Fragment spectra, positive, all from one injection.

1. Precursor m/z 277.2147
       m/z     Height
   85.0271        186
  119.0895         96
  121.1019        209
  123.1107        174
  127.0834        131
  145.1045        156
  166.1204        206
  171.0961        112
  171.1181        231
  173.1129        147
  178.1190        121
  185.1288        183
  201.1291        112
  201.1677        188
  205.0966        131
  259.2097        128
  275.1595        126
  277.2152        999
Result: Best ion formula, uncertain: C18H29O2+. This scan alone may not settle the call. Some main peaks are unassigned, so the spectrum may be mixed. RT 323 s.

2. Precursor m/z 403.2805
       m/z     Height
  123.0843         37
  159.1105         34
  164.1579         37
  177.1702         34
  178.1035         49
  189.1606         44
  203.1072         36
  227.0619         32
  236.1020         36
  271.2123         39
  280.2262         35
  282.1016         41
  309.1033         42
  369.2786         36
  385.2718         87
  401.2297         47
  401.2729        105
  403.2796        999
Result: Mass differences fit H2O to 385.2718. No confident formula. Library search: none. RT 339 s.

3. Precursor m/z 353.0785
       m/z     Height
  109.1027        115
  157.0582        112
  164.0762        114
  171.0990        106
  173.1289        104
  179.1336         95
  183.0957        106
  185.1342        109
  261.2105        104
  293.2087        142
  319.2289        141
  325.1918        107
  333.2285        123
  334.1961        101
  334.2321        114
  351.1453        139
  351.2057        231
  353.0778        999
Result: Best ion formula, uncertain: C18H18KO5+. This ion alone may not settle the call. Some main peaks are unassigned, so the spectrum may be mixed. RT 325 s.

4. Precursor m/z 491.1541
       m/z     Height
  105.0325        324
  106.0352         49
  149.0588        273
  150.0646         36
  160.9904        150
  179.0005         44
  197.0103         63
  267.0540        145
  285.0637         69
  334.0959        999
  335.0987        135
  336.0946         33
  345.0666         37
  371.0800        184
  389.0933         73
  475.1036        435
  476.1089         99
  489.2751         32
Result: Best ion formula, uncertain: C24H27O11+. This scan alone may not settle the call. Some main peaks are unassigned, so the spectrum may be mixed. RT 327 s.

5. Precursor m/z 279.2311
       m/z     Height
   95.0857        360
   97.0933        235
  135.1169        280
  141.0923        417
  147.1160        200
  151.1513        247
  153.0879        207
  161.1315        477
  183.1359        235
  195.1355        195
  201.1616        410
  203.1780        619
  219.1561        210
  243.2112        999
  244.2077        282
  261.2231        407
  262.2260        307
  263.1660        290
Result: Mass differences fit 2 H2O to 243.2112. Ranked ion formulas (unconfirmed): C18H31O2+ (score 0.78, explains 36%). Under C18H31O2+: main product ions: 243.2112 C18H27+, 203.1780 C15H23+, 161.1315 C12H17+, 147.1160 C11H15+, 135.1169 C10H15+, 95.0857 C7H11+. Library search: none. RT 330 s.

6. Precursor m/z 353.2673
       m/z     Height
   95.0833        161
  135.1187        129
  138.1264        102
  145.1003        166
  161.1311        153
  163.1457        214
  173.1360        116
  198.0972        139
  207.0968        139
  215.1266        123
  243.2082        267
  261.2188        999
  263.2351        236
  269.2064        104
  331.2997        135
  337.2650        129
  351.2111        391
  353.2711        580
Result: Probably MG 18:3, C21H36O4, as [M+H]+. RT 336 s.

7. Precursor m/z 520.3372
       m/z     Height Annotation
  149.0616         46
  184.0732        999 C5H15NO4P+
  185.0766         44
  207.1336         42
  233.1167         40
  263.2306         39
  264.2364         52
  275.1241         37
  293.0919         45
  343.2408         35
  355.2730         47
  502.3195         44
  503.1830         34
  517.2778         59
  517.3126         70
  518.2771         42
  518.3218         70
  520.3395        574 precursor
Result: Tentatively the lipid LPC 18:2 (C26H50NO7P, [M+H]+). (p = 0.57). RT 335 s.

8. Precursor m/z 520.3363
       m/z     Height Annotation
  149.0619         33
  149.1332         35
  171.1236         50
  184.0720        999 C5H15NO4P+
  245.2326         48
  246.2288         45
  264.2382         48
  275.1191         46
  276.1761         32
  291.1502         31
  293.1054         42
  309.1689         57
  337.1312         54
  393.2154         35
  470.3271         37
  517.2989         46
  518.2794         61
  520.3383        390 precursor
Result: Tentatively the lipid LPC 18:2 (C26H50NO7P, [M+H]+). (p = 0.57). RT 336 s.

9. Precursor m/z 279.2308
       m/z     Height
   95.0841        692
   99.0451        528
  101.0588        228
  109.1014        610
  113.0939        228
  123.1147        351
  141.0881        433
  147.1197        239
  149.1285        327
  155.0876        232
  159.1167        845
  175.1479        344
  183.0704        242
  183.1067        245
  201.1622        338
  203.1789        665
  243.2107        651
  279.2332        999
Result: The ion is C18H31O2+. RT 334 s.

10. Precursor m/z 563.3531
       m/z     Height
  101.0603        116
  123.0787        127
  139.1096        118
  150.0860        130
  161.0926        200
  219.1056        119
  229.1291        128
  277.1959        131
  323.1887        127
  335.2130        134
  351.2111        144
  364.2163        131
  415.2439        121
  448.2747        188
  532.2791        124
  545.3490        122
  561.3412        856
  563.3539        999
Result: Low-mass fragments fit 101.0603 C5H9O2+. No confident formula. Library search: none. RT 322 s.

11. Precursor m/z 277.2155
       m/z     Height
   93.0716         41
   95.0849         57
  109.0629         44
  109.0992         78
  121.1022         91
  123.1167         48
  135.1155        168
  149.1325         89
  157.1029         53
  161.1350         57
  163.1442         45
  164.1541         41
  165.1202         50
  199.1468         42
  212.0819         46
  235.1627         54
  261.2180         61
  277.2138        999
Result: The ion is C18H29O2+. RT 339 s.

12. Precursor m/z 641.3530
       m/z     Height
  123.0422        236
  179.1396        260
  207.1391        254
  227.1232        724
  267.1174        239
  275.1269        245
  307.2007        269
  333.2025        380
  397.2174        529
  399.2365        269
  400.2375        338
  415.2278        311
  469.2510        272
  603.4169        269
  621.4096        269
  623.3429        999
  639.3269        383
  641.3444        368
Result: Mass differences fit H2O to 623.3429. Ranked ion formulas (unconfirmed): C34H49N4O8+ (score 0.15, explains 86%). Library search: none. RT 338 s.

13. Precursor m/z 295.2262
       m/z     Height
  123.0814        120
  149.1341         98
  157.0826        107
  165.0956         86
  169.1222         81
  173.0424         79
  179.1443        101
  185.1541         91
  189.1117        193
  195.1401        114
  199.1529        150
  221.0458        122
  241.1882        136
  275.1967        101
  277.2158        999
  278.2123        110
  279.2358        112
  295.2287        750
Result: The ion is C18H31O3+. RT 323 s.

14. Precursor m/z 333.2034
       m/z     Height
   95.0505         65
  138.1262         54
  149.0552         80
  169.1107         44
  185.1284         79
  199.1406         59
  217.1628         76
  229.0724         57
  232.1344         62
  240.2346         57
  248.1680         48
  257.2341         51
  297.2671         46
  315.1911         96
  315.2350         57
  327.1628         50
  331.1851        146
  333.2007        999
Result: Mass differences fit H2O to 315.1911. No confident formula. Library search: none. RT 339 s.

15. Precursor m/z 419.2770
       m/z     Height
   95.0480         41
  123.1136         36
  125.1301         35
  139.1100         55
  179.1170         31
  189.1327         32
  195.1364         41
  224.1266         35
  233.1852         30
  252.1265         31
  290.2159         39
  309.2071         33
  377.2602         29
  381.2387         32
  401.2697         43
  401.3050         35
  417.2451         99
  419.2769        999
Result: Best ion formula, uncertain: C25H39O5+. This scan alone may not settle the call. RT 333 s.

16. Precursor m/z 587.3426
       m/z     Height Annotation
  171.1006        527 C9H15O3+
  172.1076        206
  189.1108        332 C9H17O4+
  227.1257        860 C12H19O4+
  228.1291        350
  245.1381        207 C12H21O5+
  381.2333        262
  397.2213        847 C21H33O7+
  398.2201        265
  399.2359        999 C21H35O7+
  400.2371        327
  415.2363        731
  416.2322        172
  551.3218        201 C30H47O9+ (loss of 2 H2O)
  569.3289        988 C30H49O10+ (loss of H2O)
  570.3345        413
  584.3499        193
  585.3701        516
Result: Best ion formula, uncertain: C30H51O11+. RT 338 s.

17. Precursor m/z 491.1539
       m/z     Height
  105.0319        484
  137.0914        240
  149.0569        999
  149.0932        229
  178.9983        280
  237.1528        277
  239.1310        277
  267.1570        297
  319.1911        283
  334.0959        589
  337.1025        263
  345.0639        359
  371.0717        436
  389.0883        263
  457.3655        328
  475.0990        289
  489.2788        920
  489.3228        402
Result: Best ion formula, uncertain: C24H27O11+. This scan alone may not settle the call. Some main peaks are unassigned, so the spectrum may be mixed. RT 329 s.

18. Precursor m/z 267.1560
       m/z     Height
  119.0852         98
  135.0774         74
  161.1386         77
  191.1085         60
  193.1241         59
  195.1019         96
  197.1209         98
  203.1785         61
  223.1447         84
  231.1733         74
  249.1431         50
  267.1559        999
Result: Best ion formula, uncertain: C13H24NaO4+. RT 341 s.

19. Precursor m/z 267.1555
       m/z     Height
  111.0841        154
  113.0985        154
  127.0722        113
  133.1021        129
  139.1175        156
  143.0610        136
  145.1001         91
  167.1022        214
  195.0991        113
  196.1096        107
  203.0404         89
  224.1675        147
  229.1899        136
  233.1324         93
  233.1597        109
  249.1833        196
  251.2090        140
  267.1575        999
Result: Best ion formula, uncertain: C13H24NaO4+. This scan alone may not settle the call. RT 335 s.

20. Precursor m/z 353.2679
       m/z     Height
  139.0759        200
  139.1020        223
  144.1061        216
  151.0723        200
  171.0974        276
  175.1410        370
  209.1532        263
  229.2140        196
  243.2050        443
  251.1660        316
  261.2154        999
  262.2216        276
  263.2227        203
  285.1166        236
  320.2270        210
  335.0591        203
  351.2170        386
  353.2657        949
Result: The ion is C21H37O4+. This scan alone may not settle the call. Some main peaks are unassigned, so the spectrum may be mixed. RT 338 s.

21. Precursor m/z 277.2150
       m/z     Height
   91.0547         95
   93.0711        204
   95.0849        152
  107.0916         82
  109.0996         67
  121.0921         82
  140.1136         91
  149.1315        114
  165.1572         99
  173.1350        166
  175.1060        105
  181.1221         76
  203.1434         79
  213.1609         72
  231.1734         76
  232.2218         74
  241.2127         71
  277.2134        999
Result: Likely formula C18H28O2 ([M+H]+, ion C18H29O2+). RT 340 s.

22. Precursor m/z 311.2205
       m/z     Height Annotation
   79.0510         76
   99.0825         44
  105.0702         62    C8H9+
  123.0777         52
  125.0950         74  C8H13O+
  134.1000         39
  139.1058         71
  147.1136         38
  149.0966         59 C10H13O+
  169.1005         41  C13H13+
  189.1095         43
  223.1265         76
  237.2219         51 C16H29O+ (loss of C2H2O3)
  277.2240         58
  293.2091        999 C18H29O3+ (loss of H2O)
  294.2143        198
  295.2281         51
  309.1744         74
Result: Likely formula C18H30O4 ([M+H]+, ion C18H31O4+). (p = 0.83). RT 340 s.

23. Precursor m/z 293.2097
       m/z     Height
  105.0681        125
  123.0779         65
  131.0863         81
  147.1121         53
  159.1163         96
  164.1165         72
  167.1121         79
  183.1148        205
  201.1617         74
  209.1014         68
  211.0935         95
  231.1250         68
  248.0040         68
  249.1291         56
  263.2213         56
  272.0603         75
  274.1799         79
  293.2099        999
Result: Best ion formula, uncertain: C18H29O3+. This scan alone may not settle the call. RT 331 s.

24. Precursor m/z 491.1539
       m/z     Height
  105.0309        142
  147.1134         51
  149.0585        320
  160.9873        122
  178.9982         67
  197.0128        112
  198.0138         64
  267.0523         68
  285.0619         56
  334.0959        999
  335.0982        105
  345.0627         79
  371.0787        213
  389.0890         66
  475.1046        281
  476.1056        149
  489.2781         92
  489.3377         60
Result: Best ion formula, uncertain: C24H27O11+. This scan alone may not settle the call. Some main peaks are unassigned, so the spectrum may be mixed. RT 328 s.

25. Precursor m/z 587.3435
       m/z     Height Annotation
  167.1082         96
  171.0978        206
  189.1109        108 C9H17O4+
  227.1270        999 C12H19O4+
  228.1313         98
  229.1473         96
  381.2320        229
  397.2200        279 C21H33O7+
  399.2402        852 C21H35O7+
  400.2399        340
  415.2303        644 C21H35O8+
  551.3126        222
  569.3286        700 C30H49O10+ (loss of H2O)
  570.3323        336
  571.3344        101
  585.3250         96
  585.3738        278
  587.3447        200 precursor
Result: Best ion formula, uncertain: C30H51O11+. RT 336 s.

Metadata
Instrument: maXis
Run details: run type: blank
Data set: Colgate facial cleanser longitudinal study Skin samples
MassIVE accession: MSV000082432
